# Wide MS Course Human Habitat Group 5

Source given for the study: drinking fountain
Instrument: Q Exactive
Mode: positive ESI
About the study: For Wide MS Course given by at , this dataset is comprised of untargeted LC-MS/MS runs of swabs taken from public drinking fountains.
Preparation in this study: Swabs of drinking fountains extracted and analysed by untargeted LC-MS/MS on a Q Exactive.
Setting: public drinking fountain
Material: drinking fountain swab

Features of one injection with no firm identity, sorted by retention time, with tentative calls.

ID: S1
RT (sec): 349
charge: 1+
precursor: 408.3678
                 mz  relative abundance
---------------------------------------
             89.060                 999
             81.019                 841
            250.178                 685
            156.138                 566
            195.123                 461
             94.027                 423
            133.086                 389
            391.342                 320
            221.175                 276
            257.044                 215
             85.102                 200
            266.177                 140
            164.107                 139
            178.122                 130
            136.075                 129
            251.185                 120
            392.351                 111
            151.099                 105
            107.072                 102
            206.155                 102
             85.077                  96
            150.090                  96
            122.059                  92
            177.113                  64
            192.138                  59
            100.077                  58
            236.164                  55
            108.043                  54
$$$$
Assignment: Tentative composition C22H50NO5+.
Assigned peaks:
- 81.019 CH5O4+
- 85.102 C6H13+
- 156.138 C9H18NO+
- 195.123 C8H19O5+
- 221.175 C11H25O4+ (C11H25NO lost)
- 251.185 C12H27O5+ (C10H23N lost)
- 391.342 C22H47O5+ (NH3 lost)

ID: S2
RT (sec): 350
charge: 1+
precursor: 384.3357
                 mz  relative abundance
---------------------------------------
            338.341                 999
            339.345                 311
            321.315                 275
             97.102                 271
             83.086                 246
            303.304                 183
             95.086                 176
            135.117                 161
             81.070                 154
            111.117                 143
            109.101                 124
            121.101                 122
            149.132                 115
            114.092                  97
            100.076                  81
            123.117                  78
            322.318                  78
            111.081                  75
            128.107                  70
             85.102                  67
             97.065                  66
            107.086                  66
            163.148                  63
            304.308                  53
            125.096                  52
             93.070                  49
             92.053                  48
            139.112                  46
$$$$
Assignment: Fragments with one fitting formula: 163.148 C12H19+, 149.132 C11H17+, 135.117 C10H15+, 128.107 C7H14NO+, 125.096 C8H13O+, 123.117 C9H15+, 121.101 C9H13+, 114.092 C6H12NO+, 111.117 C8H15+, 111.081 C7H11O+, 109.101 C8H13+, 107.086 C8H11+, 100.076 C5H10NO+, 97.102 C7H13+, 97.065 C6H9O+, 95.086 C7H11+, 85.102 C6H13+, 83.086 C6H11+, 81.070 C6H9+.

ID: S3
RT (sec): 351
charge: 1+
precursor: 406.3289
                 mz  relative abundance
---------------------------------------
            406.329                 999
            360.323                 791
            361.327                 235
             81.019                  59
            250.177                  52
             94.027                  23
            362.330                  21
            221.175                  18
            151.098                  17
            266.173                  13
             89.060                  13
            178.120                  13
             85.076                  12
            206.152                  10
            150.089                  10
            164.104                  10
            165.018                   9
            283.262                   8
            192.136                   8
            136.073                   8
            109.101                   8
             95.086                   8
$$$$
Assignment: Composition C23H45NNaO3+; not identified further. This ion alone may not settle the call.
